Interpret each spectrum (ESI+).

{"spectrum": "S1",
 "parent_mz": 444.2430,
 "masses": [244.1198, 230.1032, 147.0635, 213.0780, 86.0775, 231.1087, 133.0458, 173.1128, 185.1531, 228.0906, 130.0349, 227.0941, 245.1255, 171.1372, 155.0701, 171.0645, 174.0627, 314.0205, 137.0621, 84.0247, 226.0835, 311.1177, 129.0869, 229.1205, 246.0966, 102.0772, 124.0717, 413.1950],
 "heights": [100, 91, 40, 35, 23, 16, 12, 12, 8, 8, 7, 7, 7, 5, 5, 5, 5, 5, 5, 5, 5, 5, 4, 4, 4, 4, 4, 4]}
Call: Tentative composition C19H34N5O7+. This scan alone may not settle the call. (p = 0.72). It comes off at 2.1 min.
Peaks: 155.0701: C8H11O3+; 171.0645: C8H11O4+; 171.1372: C10H19O2+; 185.1531: C11H21O2+; 213.0780: C11H9N4O+; 244.1198: C12H14N5O+; 246.0966: C10H16NO6+

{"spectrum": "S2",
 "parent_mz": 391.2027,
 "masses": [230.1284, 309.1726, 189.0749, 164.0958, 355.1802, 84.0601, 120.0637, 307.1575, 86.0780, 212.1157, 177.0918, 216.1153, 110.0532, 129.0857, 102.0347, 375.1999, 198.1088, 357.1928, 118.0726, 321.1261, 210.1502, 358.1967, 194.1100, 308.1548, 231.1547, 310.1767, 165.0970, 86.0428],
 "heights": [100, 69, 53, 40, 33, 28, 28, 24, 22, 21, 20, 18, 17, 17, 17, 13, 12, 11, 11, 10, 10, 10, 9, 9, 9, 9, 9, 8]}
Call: Precursor loses 2 H2O to 355.1802. By mass alone: 102.0347 C7H4N+. No confident formula. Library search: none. It comes off at 2.2 min.

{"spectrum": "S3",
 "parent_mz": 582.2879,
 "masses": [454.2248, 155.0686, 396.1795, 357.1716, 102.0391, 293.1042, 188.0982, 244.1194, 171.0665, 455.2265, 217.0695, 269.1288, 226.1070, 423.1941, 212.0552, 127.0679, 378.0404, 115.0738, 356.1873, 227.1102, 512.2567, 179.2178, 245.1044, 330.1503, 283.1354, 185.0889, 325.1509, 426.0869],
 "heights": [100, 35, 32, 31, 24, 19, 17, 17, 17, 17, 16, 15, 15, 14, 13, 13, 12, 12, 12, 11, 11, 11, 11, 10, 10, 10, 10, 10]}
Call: Tentative composition C25H40N7O9+. This scan alone may not settle the call. (p = 0.61). It comes off at 1.6 min.
Peaks: 171.0665: C9H7N4+; 212.0552: C9H10NO5+; 226.1070: C11H16NO4+; 244.1194: C12H14N5O+; 269.1288: C16H17N2O2+; 283.1354: C7H19N6O6+; 423.1941: C15H29N5O9+•; 454.2248: C15H32N7O9+; 512.2567: C22H36N6O8+•

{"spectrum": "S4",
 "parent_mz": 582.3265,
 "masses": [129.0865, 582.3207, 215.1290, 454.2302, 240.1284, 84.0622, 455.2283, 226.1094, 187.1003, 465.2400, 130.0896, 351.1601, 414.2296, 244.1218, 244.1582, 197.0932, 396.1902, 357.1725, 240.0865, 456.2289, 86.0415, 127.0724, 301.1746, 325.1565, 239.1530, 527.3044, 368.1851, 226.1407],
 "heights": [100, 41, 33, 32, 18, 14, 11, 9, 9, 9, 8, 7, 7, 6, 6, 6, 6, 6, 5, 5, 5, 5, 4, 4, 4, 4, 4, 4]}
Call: Tentative composition C26H44N7O8+. This scan alone may not settle the call. It comes off at 1.8 min.

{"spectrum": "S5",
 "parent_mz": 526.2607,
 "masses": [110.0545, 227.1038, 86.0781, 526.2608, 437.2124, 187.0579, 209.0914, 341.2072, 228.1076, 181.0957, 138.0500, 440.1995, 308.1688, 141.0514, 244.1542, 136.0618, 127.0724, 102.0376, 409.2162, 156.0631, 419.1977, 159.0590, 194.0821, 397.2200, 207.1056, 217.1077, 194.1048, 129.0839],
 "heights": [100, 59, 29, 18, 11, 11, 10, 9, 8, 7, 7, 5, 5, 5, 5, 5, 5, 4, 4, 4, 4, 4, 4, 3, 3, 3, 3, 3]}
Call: Tentative composition C22H36N7O8+. This scan alone may not settle the call. It comes off at 1.5 min.

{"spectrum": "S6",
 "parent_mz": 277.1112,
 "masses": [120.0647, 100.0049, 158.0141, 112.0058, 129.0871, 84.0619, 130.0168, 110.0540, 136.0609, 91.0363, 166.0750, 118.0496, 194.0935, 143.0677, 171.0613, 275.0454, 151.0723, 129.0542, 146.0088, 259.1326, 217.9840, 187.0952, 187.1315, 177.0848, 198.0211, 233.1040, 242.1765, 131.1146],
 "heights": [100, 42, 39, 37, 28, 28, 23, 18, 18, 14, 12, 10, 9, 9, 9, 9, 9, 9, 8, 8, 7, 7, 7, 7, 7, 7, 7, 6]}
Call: By mass alone: 120.0647 C4H10NO3+, 118.0496 C4H8NO3+. No confident formula. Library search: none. It comes off at 2.1 min.

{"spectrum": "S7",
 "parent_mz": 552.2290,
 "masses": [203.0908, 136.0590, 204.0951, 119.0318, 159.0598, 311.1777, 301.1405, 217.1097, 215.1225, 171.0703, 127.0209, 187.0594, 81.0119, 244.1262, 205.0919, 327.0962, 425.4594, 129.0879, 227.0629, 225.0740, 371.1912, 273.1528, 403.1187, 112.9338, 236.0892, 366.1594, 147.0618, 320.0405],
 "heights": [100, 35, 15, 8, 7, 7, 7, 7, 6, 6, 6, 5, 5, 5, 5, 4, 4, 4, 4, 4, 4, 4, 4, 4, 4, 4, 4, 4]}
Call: C24H34N5O10+; most likely C24H33N5O10 as [M+H]+. No structure assigned. Class: Polypeptides. This scan alone may not settle the call. (p = 0.88). It comes off at 2.1 min.
Ranked candidates for C24H33N5O10 [M+H]+: CC(NC(=O)C(N)CC(=O)O)C(=O)NC(Cc1ccc(O)cc1)C(=O)N1CCCC1C(=O)NC(CO)C(=O)O, p=0.44; something else, p=0.56
Peaks: 187.0594: C8H11O5+; 203.0908: C9H15O5+; 205.0919: C6H13N4O4+; 227.0629: C4H11N4O7+; 244.1262: C5H18N5O6+; 301.1405: C13H21N2O6+

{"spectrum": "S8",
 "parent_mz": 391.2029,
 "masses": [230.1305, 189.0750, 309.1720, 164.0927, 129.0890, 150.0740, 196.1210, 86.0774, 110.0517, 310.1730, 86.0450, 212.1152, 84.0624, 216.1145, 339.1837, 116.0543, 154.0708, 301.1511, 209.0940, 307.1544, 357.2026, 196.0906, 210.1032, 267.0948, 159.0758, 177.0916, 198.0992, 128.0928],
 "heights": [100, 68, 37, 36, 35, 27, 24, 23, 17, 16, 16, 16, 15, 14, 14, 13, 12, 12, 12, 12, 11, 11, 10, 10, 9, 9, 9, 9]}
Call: By mass alone: 159.0758 C6H11N2O3+. No confident formula. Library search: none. It comes off at 2.2 min.

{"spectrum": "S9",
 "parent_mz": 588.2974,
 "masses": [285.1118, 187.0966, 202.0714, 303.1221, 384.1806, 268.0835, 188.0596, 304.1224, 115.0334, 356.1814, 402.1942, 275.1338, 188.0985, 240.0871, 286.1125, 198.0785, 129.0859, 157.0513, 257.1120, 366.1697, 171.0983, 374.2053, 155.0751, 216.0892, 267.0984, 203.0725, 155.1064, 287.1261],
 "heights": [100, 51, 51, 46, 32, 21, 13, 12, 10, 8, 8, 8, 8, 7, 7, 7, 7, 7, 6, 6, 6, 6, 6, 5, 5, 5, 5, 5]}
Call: C24H42N7O10+; most likely C24H41N7O10 as [M+H]+. No structure assigned. This scan alone may not settle the call. (p = 0.83). It comes off at 2.0 min.
Peaks: 155.1064: C9H15O2+; 157.0513: C8H5N4+; 187.0966: C9H15O4+; 268.0835: C13H10N5O2+; 303.1221: C17H19O5+; 356.1814: C16H26N3O6+; 402.1942: C11H28N7O9+

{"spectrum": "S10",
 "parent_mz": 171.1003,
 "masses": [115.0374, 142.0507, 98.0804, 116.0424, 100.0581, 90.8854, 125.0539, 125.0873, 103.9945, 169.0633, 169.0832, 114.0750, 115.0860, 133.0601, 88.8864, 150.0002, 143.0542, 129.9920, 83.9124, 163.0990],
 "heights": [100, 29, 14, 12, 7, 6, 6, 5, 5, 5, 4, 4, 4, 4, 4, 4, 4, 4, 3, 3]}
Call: Tentative composition C7H16NaO3+. (p = 0.75). It comes off at 2.0 min.
Ranked candidates for C7H16O3 [M+Na]+: 3-[(2-methylpropan-2-yl)oxy]propane-1,2-diol, CC(C)(C)OCC(O)CO, p=0.29; 2-[(2-methylpropan-2-yl)oxy]propane-1,3-diol, CC(C)(C)OC(CO)CO, p=0.06; something else, p=0.65
Peaks: 115.0374: C3H8NaO3+

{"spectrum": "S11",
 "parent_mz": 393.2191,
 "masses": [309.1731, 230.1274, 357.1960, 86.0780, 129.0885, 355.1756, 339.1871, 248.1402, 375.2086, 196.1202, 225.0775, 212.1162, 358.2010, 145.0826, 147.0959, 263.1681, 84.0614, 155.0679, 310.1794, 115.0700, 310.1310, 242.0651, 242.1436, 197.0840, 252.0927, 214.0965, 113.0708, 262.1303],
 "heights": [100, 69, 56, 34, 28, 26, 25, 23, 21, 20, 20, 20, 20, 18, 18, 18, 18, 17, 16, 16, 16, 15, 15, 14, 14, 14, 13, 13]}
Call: Precursor loses H2O to 375.2086, 3 H2O to 339.1871. By mass alone: 113.0708 C5H9N2O+. No confident formula. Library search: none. It comes off at 1.7 min.

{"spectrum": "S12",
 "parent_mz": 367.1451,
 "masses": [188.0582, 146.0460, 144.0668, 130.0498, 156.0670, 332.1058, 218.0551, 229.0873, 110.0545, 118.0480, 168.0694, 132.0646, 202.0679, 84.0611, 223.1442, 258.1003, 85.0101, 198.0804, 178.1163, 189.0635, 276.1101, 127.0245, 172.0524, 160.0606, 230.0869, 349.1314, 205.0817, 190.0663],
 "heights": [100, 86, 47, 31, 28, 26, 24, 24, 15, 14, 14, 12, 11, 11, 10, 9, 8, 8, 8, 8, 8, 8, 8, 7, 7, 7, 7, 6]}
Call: By mass alone: 132.0646 C5H10NO3+, 130.0498 C5H8NO3+. No confident formula. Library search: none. It comes off at 1.8 min.

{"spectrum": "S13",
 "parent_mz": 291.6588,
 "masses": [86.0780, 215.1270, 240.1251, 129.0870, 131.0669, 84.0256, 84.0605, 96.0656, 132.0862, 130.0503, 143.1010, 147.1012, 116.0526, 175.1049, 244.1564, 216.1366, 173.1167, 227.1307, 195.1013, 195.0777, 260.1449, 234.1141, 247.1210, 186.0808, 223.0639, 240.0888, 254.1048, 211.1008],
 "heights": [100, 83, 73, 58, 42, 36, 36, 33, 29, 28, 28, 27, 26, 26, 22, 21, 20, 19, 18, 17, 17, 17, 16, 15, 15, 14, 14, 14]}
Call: No confident formula. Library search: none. It comes off at 1.8 min.

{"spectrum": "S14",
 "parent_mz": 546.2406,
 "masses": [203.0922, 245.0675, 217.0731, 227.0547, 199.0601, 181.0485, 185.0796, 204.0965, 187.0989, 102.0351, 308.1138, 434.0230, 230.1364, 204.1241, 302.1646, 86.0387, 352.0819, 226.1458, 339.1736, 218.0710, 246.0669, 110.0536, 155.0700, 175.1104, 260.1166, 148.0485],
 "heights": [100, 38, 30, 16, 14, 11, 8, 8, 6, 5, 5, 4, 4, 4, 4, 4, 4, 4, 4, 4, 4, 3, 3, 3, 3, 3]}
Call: C22H36N5O11+; most likely C22H35N5O11 as [M+H]+. No structure assigned. This scan alone may not settle the call. (p = 0.80). It comes off at 1.9 min.
Ranked candidates for C22H35N5O11 [M+H]+: CC(C)C(NC(=O)C(CCC(=O)O)NC(=O)C(N)CC(=O)O)C(=O)N1CCCC1C(=O)NC(CO)C(=O)O (in silico), p=0.09; CC(C)C(NC(=O)C(CC(=O)O)NC(=O)C(N)CCC(=O)O)C(=O)N1CCCC1C(=O)NC(CO)C(=O)O (in silico), p=0.03; something else, p=0.88
Peaks: 199.0601: C9H11O5+; 227.0547: C10H11O6+; 245.0675: C11H9N4O3+; 302.1646: C20H20N3+; 308.1138: C15H18NO6+

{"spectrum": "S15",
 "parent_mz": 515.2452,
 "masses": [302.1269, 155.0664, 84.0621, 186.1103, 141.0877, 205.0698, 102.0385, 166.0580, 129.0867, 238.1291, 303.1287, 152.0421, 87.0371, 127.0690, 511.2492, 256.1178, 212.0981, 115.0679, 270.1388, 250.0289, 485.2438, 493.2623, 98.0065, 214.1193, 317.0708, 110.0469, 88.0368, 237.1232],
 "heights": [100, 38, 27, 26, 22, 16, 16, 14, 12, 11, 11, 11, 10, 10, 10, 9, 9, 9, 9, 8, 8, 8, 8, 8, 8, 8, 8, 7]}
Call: C21H35N6O9+; most likely C21H34N6O9 as [M+H]+. No structure assigned. This scan alone may not settle the call. (p = 0.87). It comes off at 1.7 min.
Ranked candidates for C21H34N6O9 [M+H]+: CC(C)C(NC(=O)C(N)CC(N)=O)C(=O)N1CCCC1C(=O)NCC(=O)NC(CCC(=O)O)C(=O)O (in silico), p=0.11; something else, p=0.89
Peaks: 155.0664: C3H11N2O5+; 205.0698: C8H13O6+; 214.1193: C9H16N3O3+; 237.1232: C12H17N2O3+; 302.1269: C16H18N2O4+•

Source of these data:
Acquired on: maXis
Study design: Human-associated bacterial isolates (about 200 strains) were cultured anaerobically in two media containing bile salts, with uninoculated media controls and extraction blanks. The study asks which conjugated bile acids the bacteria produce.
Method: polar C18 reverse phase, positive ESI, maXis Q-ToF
Time: 72 h anaerobic incubation
Extract: methanol
Strain: Lactobacillus gasseri EX336960VC01
Run type: medium control
Medium: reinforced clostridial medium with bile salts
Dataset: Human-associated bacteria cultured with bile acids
